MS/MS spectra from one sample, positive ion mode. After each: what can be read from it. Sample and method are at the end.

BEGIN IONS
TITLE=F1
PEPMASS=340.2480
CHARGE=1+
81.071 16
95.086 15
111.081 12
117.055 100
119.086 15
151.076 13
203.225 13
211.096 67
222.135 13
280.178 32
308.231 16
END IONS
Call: Ion formula probably C19H34NO4+. Estimated probability 0.68. tR 648 s.
Peak formulas, by exact mass: 81.071 C6H9+; 95.086 C7H11+; 111.081 C7H11O+; 117.055 C5H9O3+; 119.086 C9H11+; 151.076 C9H11O2+; 211.096 C11H15O4+

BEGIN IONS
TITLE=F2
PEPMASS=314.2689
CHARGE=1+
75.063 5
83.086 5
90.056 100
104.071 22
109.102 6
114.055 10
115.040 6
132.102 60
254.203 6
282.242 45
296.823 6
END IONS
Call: C18H36NO3+; most likely C18H35NO3 as [M+H]+. No structure assigned. Class: Carboxylic acids and derivatives. Estimated probability 0.90. tR 658 s.
Peak formulas, by exact mass: 83.086 C6H11+; 90.056 C3H8NO2+; 104.071 C4H10NO2+; 109.102 C8H13+; 114.055 C5H8NO2+; 115.040 C5H7O3+; 132.102 C6H14NO2+

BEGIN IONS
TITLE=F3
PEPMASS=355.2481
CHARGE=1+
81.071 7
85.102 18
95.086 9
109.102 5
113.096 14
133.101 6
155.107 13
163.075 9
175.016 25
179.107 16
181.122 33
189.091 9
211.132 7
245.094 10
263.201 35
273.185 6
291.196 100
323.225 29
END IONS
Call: C20H35O5+; most likely C20H34O5 as [M+H]+. No structure assigned. tR 645 s.

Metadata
Source given for the study: environmental samples
MS platform: Q Exactive
Preparation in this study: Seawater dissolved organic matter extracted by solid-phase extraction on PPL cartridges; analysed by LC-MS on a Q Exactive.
Extract: solid-phase extraction, PPL cartridge
Setting: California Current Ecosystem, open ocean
Material: seawater dissolved organic matter
Study: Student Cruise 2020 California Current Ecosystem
